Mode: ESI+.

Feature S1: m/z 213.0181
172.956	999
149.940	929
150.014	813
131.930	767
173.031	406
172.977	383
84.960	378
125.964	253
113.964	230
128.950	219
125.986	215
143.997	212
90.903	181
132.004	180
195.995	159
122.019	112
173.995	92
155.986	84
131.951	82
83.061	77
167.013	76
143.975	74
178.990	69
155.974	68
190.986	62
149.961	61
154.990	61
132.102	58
Formula: undetermined. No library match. Retention time: 4.2 min.

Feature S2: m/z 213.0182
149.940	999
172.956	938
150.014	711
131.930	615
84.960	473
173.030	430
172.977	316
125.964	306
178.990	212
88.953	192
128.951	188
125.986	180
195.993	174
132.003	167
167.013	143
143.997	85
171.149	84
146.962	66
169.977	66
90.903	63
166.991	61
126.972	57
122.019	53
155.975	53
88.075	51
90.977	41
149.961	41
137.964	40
Precursor loses CH2O2 to 167.013. Formula: undetermined. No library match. Retention time: 4.2 min.

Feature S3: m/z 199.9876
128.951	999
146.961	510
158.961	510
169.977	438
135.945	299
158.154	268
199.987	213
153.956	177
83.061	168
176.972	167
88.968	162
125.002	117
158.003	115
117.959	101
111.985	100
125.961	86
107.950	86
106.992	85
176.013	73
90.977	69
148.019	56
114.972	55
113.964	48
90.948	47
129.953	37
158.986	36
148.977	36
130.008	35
Likely iron adduct ion: FeC5H8N2O3+. Retention time: 4.1 min.

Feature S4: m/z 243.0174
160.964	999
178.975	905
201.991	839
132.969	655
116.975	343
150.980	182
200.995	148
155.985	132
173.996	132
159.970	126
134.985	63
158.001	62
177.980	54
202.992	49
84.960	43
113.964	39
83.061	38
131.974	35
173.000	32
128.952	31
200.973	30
Likely inorganic or metal-containing ion. Retention time: 4.2 min.

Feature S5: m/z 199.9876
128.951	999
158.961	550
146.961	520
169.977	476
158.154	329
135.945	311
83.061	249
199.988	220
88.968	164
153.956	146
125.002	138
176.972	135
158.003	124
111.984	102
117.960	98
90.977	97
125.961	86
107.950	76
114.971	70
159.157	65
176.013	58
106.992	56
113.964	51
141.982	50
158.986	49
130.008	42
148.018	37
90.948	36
Likely iron adduct ion: FeC5H8N2O3+. Retention time: 4.2 min.

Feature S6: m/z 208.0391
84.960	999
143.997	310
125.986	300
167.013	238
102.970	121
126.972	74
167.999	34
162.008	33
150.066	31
Likely calcium adduct ion: CaC7H10N3O2+. Retention time: 4.2 min.

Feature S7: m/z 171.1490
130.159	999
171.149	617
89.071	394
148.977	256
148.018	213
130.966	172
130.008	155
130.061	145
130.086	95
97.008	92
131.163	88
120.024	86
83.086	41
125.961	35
Best ion formula, uncertain: C9H19N2O+. The call may need more than this one scan. Much of the strong signal is not assigned to this ion. Retention time: 4.2 min.

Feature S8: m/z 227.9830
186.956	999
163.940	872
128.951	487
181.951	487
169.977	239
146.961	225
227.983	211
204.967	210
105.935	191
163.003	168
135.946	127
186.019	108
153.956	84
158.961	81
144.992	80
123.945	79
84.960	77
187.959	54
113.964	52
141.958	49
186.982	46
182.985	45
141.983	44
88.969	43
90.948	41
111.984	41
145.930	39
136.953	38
Likely inorganic or metal-containing ion. Retention time: 4.2 min.

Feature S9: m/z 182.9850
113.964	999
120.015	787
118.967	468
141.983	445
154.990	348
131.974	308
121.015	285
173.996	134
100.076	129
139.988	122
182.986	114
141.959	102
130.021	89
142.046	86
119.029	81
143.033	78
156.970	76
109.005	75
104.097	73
Precursor loses CO to 154.990. Formula: undetermined. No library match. Retention time: 4.2 min.

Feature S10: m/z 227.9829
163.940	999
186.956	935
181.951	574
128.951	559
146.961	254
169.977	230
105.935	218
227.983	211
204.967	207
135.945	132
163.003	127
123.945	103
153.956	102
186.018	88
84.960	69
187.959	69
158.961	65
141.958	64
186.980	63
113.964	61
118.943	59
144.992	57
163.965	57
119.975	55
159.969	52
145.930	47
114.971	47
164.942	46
Likely inorganic or metal-containing ion. Retention time: 4.2 min.

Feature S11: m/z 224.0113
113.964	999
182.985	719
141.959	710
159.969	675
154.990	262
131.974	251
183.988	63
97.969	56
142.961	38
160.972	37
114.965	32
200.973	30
Likely inorganic or metal-containing ion. Retention time: 4.2 min.

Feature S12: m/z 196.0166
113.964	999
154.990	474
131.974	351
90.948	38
Likely inorganic or metal-containing ion. Retention time: 4.2 min.

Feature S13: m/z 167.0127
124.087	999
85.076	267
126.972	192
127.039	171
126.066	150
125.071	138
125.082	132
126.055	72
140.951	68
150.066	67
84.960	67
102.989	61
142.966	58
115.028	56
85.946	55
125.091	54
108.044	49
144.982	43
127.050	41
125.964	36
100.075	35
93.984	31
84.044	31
Likely iron adduct ion: FeC5H12ONa+. This scan alone may not settle the call. Retention time: 4.2 min.

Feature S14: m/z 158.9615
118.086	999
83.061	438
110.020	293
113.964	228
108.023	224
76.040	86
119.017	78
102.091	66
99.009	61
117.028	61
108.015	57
Formula: undetermined. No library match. Retention time: 4.2 min.

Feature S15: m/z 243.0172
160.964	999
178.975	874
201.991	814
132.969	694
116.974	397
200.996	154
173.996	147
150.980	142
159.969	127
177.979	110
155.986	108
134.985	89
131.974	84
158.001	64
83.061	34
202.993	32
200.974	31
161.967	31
Likely inorganic or metal-containing ion. Retention time: 4.1 min.

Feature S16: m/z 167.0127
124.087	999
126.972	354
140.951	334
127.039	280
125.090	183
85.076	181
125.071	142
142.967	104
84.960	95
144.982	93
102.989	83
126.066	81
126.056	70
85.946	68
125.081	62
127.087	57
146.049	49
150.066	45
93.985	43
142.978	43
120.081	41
Likely iron adduct ion: FeC5H12ONa+. Retention time: 4.1 min.

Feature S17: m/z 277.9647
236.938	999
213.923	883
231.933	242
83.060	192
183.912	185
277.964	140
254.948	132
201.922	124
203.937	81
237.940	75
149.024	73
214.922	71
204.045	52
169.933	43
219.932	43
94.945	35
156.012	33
Likely inorganic or metal-containing ion. Retention time: 4.2 min.

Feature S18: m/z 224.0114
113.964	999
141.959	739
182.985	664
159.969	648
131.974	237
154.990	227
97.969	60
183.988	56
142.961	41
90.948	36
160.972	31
Likely inorganic or metal-containing ion. Retention time: 4.1 min.

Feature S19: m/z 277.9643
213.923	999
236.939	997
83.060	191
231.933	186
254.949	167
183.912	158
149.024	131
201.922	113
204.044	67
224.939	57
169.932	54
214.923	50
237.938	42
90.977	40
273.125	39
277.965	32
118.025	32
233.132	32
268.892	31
Likely inorganic or metal-containing ion. Retention time: 4.1 min.

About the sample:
Acquired on: Q Exactive
Study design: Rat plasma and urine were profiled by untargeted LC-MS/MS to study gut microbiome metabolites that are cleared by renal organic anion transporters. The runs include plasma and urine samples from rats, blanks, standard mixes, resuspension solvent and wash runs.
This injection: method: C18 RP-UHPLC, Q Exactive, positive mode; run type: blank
